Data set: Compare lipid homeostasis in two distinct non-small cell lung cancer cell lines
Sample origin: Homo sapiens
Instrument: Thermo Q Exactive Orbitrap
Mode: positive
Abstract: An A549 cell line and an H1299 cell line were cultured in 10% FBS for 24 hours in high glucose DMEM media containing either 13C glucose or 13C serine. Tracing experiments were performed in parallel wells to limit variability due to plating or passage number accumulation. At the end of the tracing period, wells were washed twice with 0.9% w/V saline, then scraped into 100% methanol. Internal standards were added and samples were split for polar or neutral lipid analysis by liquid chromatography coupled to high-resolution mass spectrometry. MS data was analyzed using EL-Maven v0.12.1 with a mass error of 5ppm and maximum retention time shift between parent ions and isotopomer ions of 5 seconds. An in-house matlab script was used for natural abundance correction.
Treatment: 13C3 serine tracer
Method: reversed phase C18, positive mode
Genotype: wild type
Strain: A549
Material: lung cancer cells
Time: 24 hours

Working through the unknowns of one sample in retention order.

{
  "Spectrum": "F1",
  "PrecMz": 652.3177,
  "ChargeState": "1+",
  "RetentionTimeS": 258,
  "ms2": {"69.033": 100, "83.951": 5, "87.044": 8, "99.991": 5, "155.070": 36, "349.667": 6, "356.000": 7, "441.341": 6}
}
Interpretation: Likely formula C29H46O15 ([M+NH4]+, ion C29H50NO15+).
Peaks: 69.033 C4H5O+ | 87.044 C4H7O2+ | 155.070 C8H11O3+
Ranked candidates for C29H46O15 [M+NH4]+: COC(=O)CC(C)OC(=O)CC(C)OC(=O)CC(C)OC(=O)CC(C)OC(=O)CC(C)OC(=O)CC(C)OC(=O)CC(C)O (in silico), p=0.17 | something else, p=0.83

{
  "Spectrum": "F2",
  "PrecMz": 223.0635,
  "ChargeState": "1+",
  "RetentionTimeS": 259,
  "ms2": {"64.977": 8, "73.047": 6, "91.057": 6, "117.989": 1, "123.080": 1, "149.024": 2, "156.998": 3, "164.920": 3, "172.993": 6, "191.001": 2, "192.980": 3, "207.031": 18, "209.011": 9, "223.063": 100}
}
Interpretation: Likely siloxane background ion.

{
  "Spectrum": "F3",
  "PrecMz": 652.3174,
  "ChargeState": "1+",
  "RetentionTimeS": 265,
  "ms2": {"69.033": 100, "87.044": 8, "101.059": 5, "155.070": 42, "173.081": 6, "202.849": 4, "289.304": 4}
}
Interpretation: Likely formula C29H46O15 ([M+NH4]+, ion C29H50NO15+).
Peaks: 69.033 C4H5O+ | 87.044 C4H7O2+ | 101.059 C5H9O2+ | 155.070 C8H11O3+ | 173.081 C8H13O4+
Ranked candidates for C29H46O15 [M+NH4]+: COC(=O)CC(C)OC(=O)CC(C)OC(=O)CC(C)OC(=O)CC(C)OC(=O)CC(C)OC(=O)CC(C)OC(=O)CC(C)O (in silico), p=0.17 | something else, p=0.83

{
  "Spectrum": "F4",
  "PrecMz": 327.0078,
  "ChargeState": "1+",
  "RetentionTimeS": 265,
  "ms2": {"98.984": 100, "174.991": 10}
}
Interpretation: Tentative composition C9H19Cl3O4P+. Likely class: Organic phosphoric acids and derivatives.
Ranked candidates for C9H18Cl3O4P [M+H]+: Tris(1-chloro-2-propyl)phosphate, CC(CCl)OP(=O)(OC(C)CCl)OC(C)CCl, p=0.30 | Tris(2-chloropropyl) phosphate, CC(Cl)COP(=O)(OCC(C)Cl)OCC(C)Cl, p=0.04 | something else, p=0.66

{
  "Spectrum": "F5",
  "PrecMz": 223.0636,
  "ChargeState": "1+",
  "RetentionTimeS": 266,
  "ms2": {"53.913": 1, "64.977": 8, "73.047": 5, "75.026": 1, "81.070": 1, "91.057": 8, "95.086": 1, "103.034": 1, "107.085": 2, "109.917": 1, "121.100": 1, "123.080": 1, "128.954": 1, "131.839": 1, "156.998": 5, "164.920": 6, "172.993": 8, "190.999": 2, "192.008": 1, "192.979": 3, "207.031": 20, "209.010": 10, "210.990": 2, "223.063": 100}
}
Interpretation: Likely siloxane background ion.

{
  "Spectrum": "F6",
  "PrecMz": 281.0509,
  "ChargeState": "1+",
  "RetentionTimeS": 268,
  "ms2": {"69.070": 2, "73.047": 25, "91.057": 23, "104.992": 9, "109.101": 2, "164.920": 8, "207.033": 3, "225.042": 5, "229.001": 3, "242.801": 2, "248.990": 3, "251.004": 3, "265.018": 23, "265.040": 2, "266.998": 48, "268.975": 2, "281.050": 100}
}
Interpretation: Likely siloxane background ion.

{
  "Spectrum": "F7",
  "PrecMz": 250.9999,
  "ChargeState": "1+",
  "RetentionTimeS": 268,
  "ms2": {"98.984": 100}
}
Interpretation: [M+H]+ of C6H13Cl2O4P; best candidate, uncertain: Bis-(1-chloro-2-propyl) phosphate, CC(CCl)OP(=O)(O)OC(C)CCl.
Ranked candidates for C6H13Cl2O4P [M+H]+: Bis-(1-chloro-2-propyl) phosphate, CC(CCl)OP(=O)(O)OC(C)CCl, p=0.51 | something else, p=0.49

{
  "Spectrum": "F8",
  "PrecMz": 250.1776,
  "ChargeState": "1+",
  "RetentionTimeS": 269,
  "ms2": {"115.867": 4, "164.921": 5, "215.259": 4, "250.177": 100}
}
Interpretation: The ion is C13H25NNaO2+. This ion alone may not settle the call.
